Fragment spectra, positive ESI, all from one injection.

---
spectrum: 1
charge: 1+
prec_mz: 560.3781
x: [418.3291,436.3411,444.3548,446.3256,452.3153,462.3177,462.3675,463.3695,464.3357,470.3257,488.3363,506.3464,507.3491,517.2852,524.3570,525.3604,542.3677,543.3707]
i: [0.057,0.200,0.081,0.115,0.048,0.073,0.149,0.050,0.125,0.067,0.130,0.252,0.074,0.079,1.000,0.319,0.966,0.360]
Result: C29H54NO9+; most likely C29H53NO9 as [M+H]+. No structure assigned. (p = 0.87). Elutes at 186 s.
Peak formulas, by exact mass: 542.3677: C29H52NO8+ (loss of H2O); 524.3570: C29H50NO7+ (loss of 2 H2O); 506.3464: C29H48NO6+ (loss of 3 H2O); 488.3363: C29H46NO5+ (loss of H8O4); 470.3257: C29H44NO4+ (loss of H10O5); 464.3357: C27H46NO5+ (loss of C2H8O4); 446.3256: C27H44NO4+; 436.3411: C26H46NO4+; 418.3291: C26H44NO3+

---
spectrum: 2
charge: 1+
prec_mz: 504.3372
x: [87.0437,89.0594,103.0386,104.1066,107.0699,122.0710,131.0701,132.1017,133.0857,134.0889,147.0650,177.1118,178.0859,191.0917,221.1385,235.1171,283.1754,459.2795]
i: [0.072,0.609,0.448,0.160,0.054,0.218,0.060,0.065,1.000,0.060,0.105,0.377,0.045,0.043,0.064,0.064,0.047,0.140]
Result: C22H50NO11+; most likely C22H46O11 as [M+NH4]+. No structure assigned. Likely class: Organooxygen compounds. (p = 0.73). Elutes at 188 s.
Peak formulas, by exact mass: 459.2795: C20H43O11+ (loss of C2H7N); 283.1754: C12H27O7+; 235.1171: C10H19O6+; 221.1385: C10H21O5+; 191.0917: C8H15O5+; 178.0859: C10H12NO2+; 177.1118: C8H17O4+; 147.0650: C6H11O4+; 131.0701: C6H11O3+; 107.0699: C4H11O3+; 103.0386: C4H7O3+; 89.0594: C4H9O2+; 87.0437: C4H7O2+
Ranked candidates for C22H46O11 [M+NH4]+: CCOCCOCCOCCOCCOCCOCCOCCOCCOCCOCCO, p=30%; something else, p=70%

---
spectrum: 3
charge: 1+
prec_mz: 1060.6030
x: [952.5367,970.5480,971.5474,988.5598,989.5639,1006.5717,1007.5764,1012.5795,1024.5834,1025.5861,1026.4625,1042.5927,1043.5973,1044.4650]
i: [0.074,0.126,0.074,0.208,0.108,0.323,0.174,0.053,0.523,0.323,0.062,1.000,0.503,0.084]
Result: Neutral losses: H2O to 1042.5927, 2 H2O to 1024.5834, 3 H2O to 1006.5717. Elutes at 190 s.

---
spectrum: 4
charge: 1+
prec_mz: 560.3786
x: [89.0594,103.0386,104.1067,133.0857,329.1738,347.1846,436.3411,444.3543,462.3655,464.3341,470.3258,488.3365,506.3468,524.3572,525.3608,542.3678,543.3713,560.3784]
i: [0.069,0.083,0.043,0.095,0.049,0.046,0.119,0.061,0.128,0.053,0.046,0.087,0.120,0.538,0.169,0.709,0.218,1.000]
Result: C29H54NO9+; most likely C29H53NO9 as [M+H]+. No structure assigned. (p = 0.87). Elutes at 193 s.
Peak formulas, by exact mass: 560.3784: C29H54NO9+ precursor; 542.3678: C29H52NO8+ (loss of H2O); 524.3572: C29H50NO7+ (loss of 2 H2O); 506.3468: C29H48NO6+ (loss of 3 H2O); 488.3365: C29H46NO5+ (loss of H8O4); 470.3258: C29H44NO4+ (loss of H10O5); 436.3411: C26H46NO4+; 104.1067: C5H14NO+; 103.0386: C4H7O3+; 89.0594: C4H9O2+

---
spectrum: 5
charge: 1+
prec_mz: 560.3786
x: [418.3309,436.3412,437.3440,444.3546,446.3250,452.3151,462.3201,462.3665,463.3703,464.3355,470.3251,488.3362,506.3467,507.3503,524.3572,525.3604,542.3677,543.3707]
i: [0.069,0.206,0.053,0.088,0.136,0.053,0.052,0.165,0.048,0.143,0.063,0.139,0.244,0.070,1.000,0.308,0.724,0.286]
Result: C29H54NO9+; most likely C29H53NO9 as [M+H]+. No structure assigned. (p = 0.87). Elutes at 194 s.
Peak formulas, by exact mass: 542.3677: C29H52NO8+ (loss of H2O); 524.3572: C29H50NO7+ (loss of 2 H2O); 506.3467: C29H48NO6+ (loss of 3 H2O); 488.3362: C29H46NO5+ (loss of H8O4); 470.3251: C29H44NO4+ (loss of H10O5); 464.3355: C27H46NO5+ (loss of C2H8O4); 462.3201: C27H44NO5+ (loss of C2H10O4); 446.3250: C27H44NO4+; 436.3412: C26H46NO4+; 418.3309: C26H44NO3+

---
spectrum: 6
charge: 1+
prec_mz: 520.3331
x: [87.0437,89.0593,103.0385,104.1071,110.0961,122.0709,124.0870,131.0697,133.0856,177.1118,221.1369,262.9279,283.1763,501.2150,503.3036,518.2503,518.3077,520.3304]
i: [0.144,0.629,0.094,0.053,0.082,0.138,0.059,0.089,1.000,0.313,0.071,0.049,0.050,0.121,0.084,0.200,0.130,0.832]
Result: [M+NH4]+ of C22H46O12, probably undecaethylene glycol, OCCOCCOCCOCCOCCOCCOCCOCCOCCOCCOCCO. Likely class: Organooxygen compounds. (p = 0.90). Elutes at 197 s.
Peak formulas, by exact mass: 520.3304: C22H50NO12+ precursor; 503.3036: C22H47O12+ (loss of NH3); 221.1369: C10H21O5+ (*CCOCCOCCOCCOCCO); 177.1118: C8H17O4+ (*CCOCCOCCOCCO); 131.0697: C6H11O3+; 103.0385: C4H7O3+; 89.0593: C4H9O2+ (*CCOCCO); 87.0437: C4H7O2+
Ranked candidates for C22H46O12 [M+NH4]+: undecaethylene glycol, OCCOCCOCCOCCOCCOCCOCCOCCOCCOCCOCCO, p=90%; something else, p=10%

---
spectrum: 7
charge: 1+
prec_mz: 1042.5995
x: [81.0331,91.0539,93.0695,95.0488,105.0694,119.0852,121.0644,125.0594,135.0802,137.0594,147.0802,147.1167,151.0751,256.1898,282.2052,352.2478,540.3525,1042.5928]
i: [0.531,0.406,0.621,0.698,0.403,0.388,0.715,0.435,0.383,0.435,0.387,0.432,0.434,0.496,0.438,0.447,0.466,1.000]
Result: Ion formula probably C53H88NO19+. (p = 0.86). Elutes at 197 s.
Peak formulas, by exact mass: 1042.5928: C53H88NO19+ precursor; 352.2478: C20H34NO4+; 282.2052: C16H28NO3+; 256.1898: C14H26NO3+; 151.0751: C9H11O2+; 147.1167: C11H15+; 147.0802: C10H11O+; 137.0594: C8H9O2+; 135.0802: C9H11O+; 125.0594: C7H9O2+; 121.0644: C8H9O+; 119.0852: C9H11+; 105.0694: C8H9+; 95.0488: C6H7O+; 93.0695: C7H9+; 91.0539: C7H7+; 81.0331: C5H5O+

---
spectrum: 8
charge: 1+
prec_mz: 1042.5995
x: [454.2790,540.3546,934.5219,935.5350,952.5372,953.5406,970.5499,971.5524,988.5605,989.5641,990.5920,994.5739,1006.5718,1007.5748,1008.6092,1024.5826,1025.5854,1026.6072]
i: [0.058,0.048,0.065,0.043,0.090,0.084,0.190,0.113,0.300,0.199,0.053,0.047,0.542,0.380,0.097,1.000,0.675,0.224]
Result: Ion formula probably C53H88NO19+. A better scan would help confirm this. (p = 0.84). Elutes at 198 s.
Peak formulas, by exact mass: 1025.5854: C53H87NO18+•; 1024.5826: C53H86NO18+ (loss of H2O); 1007.5748: C53H85NO17+•; 1006.5718: C53H84NO17+ (loss of 2 H2O); 994.5739: C52H84NO17+ (loss of CH4O2); 989.5641: C50H85O19+ (loss of C3H3N); 988.5605: C53H82NO16+ (loss of 3 H2O); 971.5524: C50H83O18+ (loss of C3H5NO); 970.5499: C53H80NO15+ (loss of H8O4); 953.5406: C50H81O17+ (loss of C3H7NO2); 935.5350: C50H79O16+; 454.2790: C24H40NO7+

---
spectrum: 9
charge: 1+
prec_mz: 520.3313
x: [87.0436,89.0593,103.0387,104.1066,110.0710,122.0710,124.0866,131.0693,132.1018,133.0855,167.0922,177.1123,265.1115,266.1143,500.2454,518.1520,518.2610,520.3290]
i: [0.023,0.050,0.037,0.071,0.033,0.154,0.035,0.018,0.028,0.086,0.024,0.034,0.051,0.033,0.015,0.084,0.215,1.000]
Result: Ion formula probably C22H50NO12+. A better scan would help confirm this. Elutes at 205 s.

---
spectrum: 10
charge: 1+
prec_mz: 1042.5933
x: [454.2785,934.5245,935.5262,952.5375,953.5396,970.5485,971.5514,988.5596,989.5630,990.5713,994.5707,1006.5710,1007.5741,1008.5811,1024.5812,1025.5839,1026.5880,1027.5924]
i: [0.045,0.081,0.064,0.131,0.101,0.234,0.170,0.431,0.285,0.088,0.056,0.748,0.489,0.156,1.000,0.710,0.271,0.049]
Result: Ion formula probably C53H88NO19+. A better scan would help confirm this. (p = 0.85). Elutes at 205 s.
Peak formulas, by exact mass: 1024.5812: C53H86NO18+ (loss of H2O); 1006.5710: C53H84NO17+ (loss of 2 H2O); 994.5707: C52H84NO17+ (loss of CH4O2); 989.5630: C50H85O19+ (loss of C3H3N); 988.5596: C53H82NO16+ (loss of 3 H2O); 971.5514: C50H83O18+ (loss of C3H5NO); 970.5485: C53H80NO15+ (loss of H8O4); 952.5375: C53H78NO14+ (loss of H10O5); 454.2785: C24H40NO7+

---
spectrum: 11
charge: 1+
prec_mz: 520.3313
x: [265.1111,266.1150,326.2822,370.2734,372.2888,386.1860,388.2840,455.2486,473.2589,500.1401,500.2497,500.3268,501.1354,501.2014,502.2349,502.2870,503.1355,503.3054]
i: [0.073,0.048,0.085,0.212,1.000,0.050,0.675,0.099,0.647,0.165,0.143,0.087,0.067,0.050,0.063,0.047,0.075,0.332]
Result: Ion formula probably C22H50NO12+. A better scan would help confirm this. Elutes at 206 s.

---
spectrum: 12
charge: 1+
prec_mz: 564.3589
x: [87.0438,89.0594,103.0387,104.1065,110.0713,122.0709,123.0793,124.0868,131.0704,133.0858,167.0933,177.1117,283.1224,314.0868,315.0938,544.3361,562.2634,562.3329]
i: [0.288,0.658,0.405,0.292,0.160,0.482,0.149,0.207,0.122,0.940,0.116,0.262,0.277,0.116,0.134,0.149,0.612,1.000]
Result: Ion formula probably C24H54NO13+. Likely class: Organooxygen compounds. (p = 0.81). Elutes at 206 s.
Peak formulas, by exact mass: 177.1117: C8H17O4+; 167.0933: C9H13NO2+•; 131.0704: C6H11O3+; 123.0793: C8H11O+; 103.0387: C4H7O3+; 89.0594: C4H9O2+; 87.0438: C4H7O2+

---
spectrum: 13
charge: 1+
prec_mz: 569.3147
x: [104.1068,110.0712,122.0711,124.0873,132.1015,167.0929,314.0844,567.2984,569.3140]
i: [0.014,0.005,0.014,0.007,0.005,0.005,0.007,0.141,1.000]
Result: Ion formula probably C24H50NaO13+. Another ion of the same compound would help confirm this. Elutes at 210 s.

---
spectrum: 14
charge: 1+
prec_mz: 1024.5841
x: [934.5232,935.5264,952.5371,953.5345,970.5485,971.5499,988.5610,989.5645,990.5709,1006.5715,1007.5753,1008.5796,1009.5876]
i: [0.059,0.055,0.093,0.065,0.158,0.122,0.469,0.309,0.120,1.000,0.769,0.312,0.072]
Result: Ion formula probably C53H86NO18+. (p = 0.54). Elutes at 214 s.
Peak formulas, by exact mass: 1007.5753: C53H85NO17+•; 1006.5715: C53H84NO17+ (loss of H2O); 989.5645: C53H83NO16+•; 988.5610: C53H82NO16+ (loss of 2 H2O); 970.5485: C53H80NO15+ (loss of 3 H2O)

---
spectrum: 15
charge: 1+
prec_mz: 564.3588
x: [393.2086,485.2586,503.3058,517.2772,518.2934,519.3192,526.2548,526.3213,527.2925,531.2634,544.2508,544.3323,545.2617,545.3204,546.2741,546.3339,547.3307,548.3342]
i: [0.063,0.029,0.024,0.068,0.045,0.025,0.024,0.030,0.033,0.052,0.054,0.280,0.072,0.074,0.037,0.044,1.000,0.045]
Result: C24H50O13, seen as [M+NH4]+; assigned to dodecaethylene glycol, OCCOCCOCCOCCOCCOCCOCCOCCOCCOCCOCCOCCO. A better scan would help confirm this. (p = 0.90). Elutes at 218 s.
Peak formulas, by exact mass: 547.3307: C24H51O13+ (loss of NH3)
Ranked candidates for C24H50O13 [M+NH4]+: dodecaethylene glycol, OCCOCCOCCOCCOCCOCCOCCOCCOCCOCCOCCOCCO, p=90%; something else, p=10%

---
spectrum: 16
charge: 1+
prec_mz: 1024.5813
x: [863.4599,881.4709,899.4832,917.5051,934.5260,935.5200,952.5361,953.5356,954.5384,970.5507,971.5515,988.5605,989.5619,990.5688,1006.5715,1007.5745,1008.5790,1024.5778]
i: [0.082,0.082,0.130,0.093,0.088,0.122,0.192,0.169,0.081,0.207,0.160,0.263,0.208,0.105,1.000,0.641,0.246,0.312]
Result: Ion formula probably C53H86NO18+. (p = 0.54). Elutes at 224 s.
Peak formulas, by exact mass: 1024.5778: C53H86NO18+ precursor; 1007.5745: C53H85NO17+•; 1006.5715: C53H84NO17+ (loss of H2O); 988.5605: C53H82NO16+ (loss of 2 H2O); 971.5515: C50H83O18+ (loss of C3H3N); 970.5507: C53H80NO15+ (loss of 3 H2O); 953.5356: C49H79NO17+•; 935.5200: C49H77NO16+•; 917.5051: C46H77O18+; 899.4832: C45H73NO17+•; 863.4599: C42H71O18+

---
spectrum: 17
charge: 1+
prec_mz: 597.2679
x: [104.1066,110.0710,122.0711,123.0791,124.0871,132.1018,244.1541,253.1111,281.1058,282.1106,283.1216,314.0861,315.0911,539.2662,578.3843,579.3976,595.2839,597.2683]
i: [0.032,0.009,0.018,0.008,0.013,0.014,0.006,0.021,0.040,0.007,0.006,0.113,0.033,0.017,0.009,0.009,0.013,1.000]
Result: Fragments with one fitting formula: 132.1018 C6H14NO2+, 122.0711 C6H8N3+, 110.0710 C5H8N3+, 104.1066 C5H14NO+. Possible markers: 104.1066 (choline). Elutes at 225 s.

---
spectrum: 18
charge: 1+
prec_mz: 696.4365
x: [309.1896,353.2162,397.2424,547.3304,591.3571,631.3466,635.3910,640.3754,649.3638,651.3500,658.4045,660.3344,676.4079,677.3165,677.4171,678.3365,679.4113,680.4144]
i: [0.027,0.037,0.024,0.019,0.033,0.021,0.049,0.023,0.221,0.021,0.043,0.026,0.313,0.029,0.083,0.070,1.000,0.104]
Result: [M+NH4]+ of C30H62O16, probably HO-PEG15-OH, OCCOCCOCCOCCOCCOCCOCCOCCOCCOCCOCCOCCOCCOCCOCCO. Likely class: Organooxygen compounds. A better scan would help confirm this. (p = 0.83). Elutes at 229 s.
Peak formulas, by exact mass: 679.4113: C30H63O16+ (loss of NH3)
Ranked candidates for C30H62O16 [M+NH4]+: HO-PEG15-OH, OCCOCCOCCOCCOCCOCCOCCOCCOCCOCCOCCOCCOCCOCCOCCO, p=83%; something else, p=17%

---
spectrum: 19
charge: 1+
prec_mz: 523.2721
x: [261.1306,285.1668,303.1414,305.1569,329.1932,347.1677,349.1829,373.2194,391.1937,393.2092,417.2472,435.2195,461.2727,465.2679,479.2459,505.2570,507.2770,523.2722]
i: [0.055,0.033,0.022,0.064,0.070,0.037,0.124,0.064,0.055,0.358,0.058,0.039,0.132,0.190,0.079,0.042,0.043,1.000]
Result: Ranked ion formulas (unconfirmed): C28H43O7S+ (score 0.72, explains 93%). If right, neutral C28H42O7S, [M+H]+. Under C28H43O7S+: main product ions: 479.2459 C26H39O6S+, 465.2679 C26H41O5S+, 461.2727 C27H41O4S+, 435.2195 C24H35O5S+, 417.2472 C25H37O3S+, 393.2092 C22H33O4S+, 391.1937 C22H31O4S+, 373.2194 C23H33O2S+, 349.1829 C20H29O3S+, 347.1677 C20H27O3S+, 329.1932 C21H29OS+, 305.1569 C18H25O2S+, 303.1414 C18H23O2S+, 285.1668 C19H25S+, 261.1306 C16H21OS+. Elutes at 231 s.

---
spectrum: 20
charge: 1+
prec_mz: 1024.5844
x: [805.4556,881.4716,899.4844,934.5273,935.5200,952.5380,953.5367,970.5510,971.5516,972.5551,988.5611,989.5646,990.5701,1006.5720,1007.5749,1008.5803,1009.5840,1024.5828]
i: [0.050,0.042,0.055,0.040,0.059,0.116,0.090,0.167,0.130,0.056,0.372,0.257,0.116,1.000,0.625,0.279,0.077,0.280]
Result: Ion formula probably C53H86NO18+. (p = 0.54). Elutes at 234 s.
Peak formulas, by exact mass: 1024.5828: C53H86NO18+ precursor; 1007.5749: C53H85NO17+•; 1006.5720: C53H84NO17+ (loss of H2O); 989.5646: C53H83NO16+•; 988.5611: C53H82NO16+ (loss of 2 H2O); 971.5516: C50H83O18+ (loss of C3H3N); 970.5510: C53H80NO15+ (loss of 3 H2O); 952.5380: C53H78NO14+ (loss of H8O4); 805.4556: C40H69O16+

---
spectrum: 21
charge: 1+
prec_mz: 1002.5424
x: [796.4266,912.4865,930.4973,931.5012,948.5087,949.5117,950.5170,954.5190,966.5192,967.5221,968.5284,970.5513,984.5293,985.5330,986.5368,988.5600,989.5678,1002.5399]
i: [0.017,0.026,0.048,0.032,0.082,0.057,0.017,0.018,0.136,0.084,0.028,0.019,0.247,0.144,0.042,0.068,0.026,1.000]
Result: Ion formula probably C53H80NO17+. (p = 0.51). Elutes at 235 s.
Peak formulas, by exact mass: 1002.5399: C53H80NO17+ precursor; 985.5330: C53H79NO16+•; 984.5293: C53H78NO16+ (loss of H2O); 967.5221: C53H77NO15+•; 966.5192: C53H76NO15+ (loss of 2 H2O); 954.5190: C52H76NO15+ (loss of CH4O2); 949.5117: C50H77O17+ (loss of C3H3N); 948.5087: C53H74NO14+ (loss of 3 H2O); 931.5012: C50H75O16+ (loss of C3H5NO); 930.4973: C53H72NO13+ (loss of H8O4); 912.4865: C53H70NO12+ (loss of H10O5); 796.4266: C44H62NO12+

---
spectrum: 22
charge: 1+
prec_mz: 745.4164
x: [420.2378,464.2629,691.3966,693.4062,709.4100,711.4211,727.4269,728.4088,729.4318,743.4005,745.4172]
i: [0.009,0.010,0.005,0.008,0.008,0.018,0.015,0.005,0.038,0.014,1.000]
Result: Ion formula probably C32H66NaO17+. Another ion of the same compound would help confirm this. Elutes at 236 s.

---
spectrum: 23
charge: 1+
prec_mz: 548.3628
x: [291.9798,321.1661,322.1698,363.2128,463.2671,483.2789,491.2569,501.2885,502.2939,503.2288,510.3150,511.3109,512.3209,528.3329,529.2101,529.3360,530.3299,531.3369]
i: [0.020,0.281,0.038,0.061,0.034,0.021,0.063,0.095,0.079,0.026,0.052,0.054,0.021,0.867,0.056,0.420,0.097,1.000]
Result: Composition C24H54NO12+; not identified further. A better scan would help confirm this. Elutes at 241 s.

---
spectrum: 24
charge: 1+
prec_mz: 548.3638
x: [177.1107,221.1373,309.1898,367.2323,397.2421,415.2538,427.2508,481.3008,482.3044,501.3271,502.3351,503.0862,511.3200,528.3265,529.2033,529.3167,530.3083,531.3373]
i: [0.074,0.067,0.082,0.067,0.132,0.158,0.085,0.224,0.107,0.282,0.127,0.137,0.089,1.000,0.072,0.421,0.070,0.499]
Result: Composition C24H54NO12+; not identified further. A better scan would help confirm this. Some main peaks are unassigned, so the spectrum may be mixed. Elutes at 249 s.

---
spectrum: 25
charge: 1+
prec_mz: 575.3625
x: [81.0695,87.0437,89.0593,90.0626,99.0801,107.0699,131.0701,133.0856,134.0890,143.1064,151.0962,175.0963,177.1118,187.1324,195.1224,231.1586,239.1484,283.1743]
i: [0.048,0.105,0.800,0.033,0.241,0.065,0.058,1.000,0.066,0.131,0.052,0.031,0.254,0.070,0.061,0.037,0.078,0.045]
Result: [M+H]+ of C26H54O13; a weak lead is OCCOCCOCCOCCOCCOCCCCOCCOCCOCCOCCOCCOCCO or something close to it. Likely class: Organooxygen compounds. (p = 0.50). Elutes at 250 s.
Peak formulas, by exact mass: 283.1743: C12H27O7+; 239.1484: C10H23O6+; 195.1224: C8H19O5+; 187.1324: C10H19O3+; 177.1118: C8H17O4+; 151.0962: C6H15O4+; 143.1064: C8H15O2+; 131.0701: C6H11O3+; 107.0699: C4H11O3+; 99.0801: C6H11O+; 89.0593: C4H9O2+; 87.0437: C4H7O2+; 81.0695: C6H9+

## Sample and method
Sample origin: Ostreopsis
Instrument: LTQ Orbitrap Elite
Sample metadata: method: HCD 25 fragmentation; extract: PPL solid phase extraction at pH 8; material: culture supernatant
Study: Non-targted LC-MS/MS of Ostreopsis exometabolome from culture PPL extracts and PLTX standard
Tags: Ostreopsis, DOM, exometabolome
Repository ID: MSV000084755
